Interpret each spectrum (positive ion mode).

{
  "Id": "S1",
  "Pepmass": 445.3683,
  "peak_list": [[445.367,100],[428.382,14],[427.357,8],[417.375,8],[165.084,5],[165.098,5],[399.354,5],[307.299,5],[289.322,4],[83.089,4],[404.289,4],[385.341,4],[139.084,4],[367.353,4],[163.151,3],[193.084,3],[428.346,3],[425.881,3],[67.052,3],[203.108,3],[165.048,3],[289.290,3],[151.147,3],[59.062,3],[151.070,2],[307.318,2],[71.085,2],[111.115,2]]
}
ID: Best ion formula, uncertain: C29H49O3+. This scan alone may not settle the call. It comes off at 5.1 min.

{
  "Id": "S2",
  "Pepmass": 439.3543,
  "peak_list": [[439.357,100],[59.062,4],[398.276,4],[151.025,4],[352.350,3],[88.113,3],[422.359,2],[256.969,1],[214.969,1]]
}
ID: Best ion formula, uncertain: C28H48NaO2+. This ion alone may not settle the call. It comes off at 5.1 min.

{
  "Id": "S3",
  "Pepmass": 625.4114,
  "peak_list": [[625.410,100,"C37H58N2O4P+ precursor"],[411.352,7],[105.073,5],[105.067,1],[413.276,1],[302.155,1,"C21H20NO+"],[129.050,1],[119.083,1]]
}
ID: Best ion formula, uncertain: C37H58N2O4P+. This ion alone may not settle the call. It comes off at 5.0 min.

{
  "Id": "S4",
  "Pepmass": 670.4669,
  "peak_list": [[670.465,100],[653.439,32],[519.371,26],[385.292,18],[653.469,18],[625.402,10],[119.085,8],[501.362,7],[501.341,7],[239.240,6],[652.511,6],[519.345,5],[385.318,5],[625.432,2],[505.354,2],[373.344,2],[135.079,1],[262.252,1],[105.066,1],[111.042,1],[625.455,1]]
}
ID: Neutral losses: NH3 to 653.439. Candidate ion formulas, none certain: C35H69NNaO7S+ (84% of fragment height). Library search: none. It comes off at 5.0 min.

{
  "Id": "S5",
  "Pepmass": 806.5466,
  "peak_list": [[708.578,100,"C42H78NO7+ (loss of H2O4S)"],[726.586,39,"C42H80NO8+ (loss of SO3)"],[546.526,26,"C36H68NO2+"],[262.252,14,"C18H32N+"],[528.505,11],[726.550,9],[621.495,8],[184.075,7,"C12H10NO+"],[207.999,7],[414.267,6],[691.659,6],[726.518,6],[415.269,5],[564.530,5],[788.565,4],[621.550,4],[599.504,4],[803.995,3]]
}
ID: Likely formula C42H79NO11S ([M+H]+, ion C42H80NO11S+). This scan alone may not settle the call. It comes off at 5.2 min.

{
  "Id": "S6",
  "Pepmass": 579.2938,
  "peak_list": [[301.141,100,"C16H22NaO4+"],[579.293,18,"C32H44NaO8+ precursor"]]
}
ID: Ion formula C32H44NaO8+; adduct and structure open. This scan alone may not settle the call. It comes off at 5.0 min.

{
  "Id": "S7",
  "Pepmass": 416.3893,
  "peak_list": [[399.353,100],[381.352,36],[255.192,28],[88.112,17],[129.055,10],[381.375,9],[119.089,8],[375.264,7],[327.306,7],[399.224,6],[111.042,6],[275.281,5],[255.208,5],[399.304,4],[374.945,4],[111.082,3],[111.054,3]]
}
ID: Best ion formula, uncertain: C28H50NO+. This scan alone may not settle the call. It comes off at 5.0 min.

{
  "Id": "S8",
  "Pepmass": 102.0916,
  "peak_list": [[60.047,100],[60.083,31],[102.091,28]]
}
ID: Best ion formula, uncertain: C5H12NO+. It comes off at 5.1 min.

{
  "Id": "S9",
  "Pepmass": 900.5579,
  "peak_list": [[623.503,100],[900.563,36,"C47H83NO13P+ precursor"],[883.532,23,"C47H80O13P+ (loss of NH3)"]]
}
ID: Likely formula C47H79O13P ([M+NH4]+, ion C47H83NO13P+). Likely class: Glycerophospholipids. It comes off at 5.2 min.

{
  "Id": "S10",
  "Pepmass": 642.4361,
  "peak_list": [[625.409,100,"C38H57O7+ (loss of NH3)"],[642.435,66,"C38H60NO7+ precursor"],[105.070,12,"C8H9+"],[505.348,7,"C30H49O6+"],[625.329,7],[385.293,4,"C22H41O5+"]]
}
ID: Best ion formula, uncertain: C38H60NO7+. It comes off at 5.0 min.
Candidates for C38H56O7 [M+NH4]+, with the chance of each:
- 10% CCCCCCCCCCCCCCCC(=O)OCC(O)C1OC(c2ccc(C)cc2)OC2COC(c3ccc(C)cc3)OC21 (in silico)
- 90% something else

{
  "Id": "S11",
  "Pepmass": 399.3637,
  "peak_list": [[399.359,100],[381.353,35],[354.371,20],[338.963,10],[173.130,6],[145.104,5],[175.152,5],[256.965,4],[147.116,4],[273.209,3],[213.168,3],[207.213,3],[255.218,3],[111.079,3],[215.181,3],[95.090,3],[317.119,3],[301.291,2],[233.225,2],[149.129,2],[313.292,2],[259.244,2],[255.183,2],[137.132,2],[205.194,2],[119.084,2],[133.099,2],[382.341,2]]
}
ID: Best ion formula, uncertain: C28H47O+. This scan alone may not settle the call. It comes off at 5.0 min.

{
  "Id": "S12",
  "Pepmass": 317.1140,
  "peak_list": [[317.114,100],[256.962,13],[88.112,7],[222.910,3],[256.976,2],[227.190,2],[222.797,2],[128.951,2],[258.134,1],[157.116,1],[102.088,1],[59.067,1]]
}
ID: Best ion formula, uncertain: C16H22KO4+. This ion alone may not settle the call. It comes off at 5.2 min.

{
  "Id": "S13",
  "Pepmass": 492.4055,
  "peak_list": [[102.129,100,"C6H16N+"],[492.408,97,"C30H54NO4+ precursor"],[475.290,4],[59.063,3]]
}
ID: Best ion formula, uncertain: C30H54NO4+. This scan alone may not settle the call. It comes off at 5.0 min.

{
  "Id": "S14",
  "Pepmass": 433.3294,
  "peak_list": [[433.330,100,"C27H45O4+ precursor"],[149.024,30,"C8H5O3+"],[85.103,12],[71.088,11],[275.164,10,"C17H23O3+"],[345.291,8],[307.187,7],[141.164,6,"C10H21+"],[127.149,6],[293.174,6,"C17H25O4+"],[289.181,6,"C18H25O3+"],[57.073,5],[416.374,5],[416.208,3],[167.035,3],[415.410,3],[344.304,2],[99.118,2],[119.090,2],[416.392,1]]
}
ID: Likely formula C27H44O4 ([M+H]+, ion C27H45O4+). Likely class: Benzene and substituted derivatives. This scan alone may not settle the call. It comes off at 5.1 min.

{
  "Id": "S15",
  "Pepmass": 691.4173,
  "peak_list": [[413.265,100],[691.419,41,"C40H60NaO8+ precursor"],[301.139,33,"C16H22NaO4+"],[184.073,4]]
}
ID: Best ion formula, uncertain: C40H60NaO8+. It comes off at 5.0 min.

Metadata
Sample origin: Mus musculus
Sample: time: 16 weeks of age; strain: C57BL/6; treatment: high-fat diet; material: sciatic nerve
Title: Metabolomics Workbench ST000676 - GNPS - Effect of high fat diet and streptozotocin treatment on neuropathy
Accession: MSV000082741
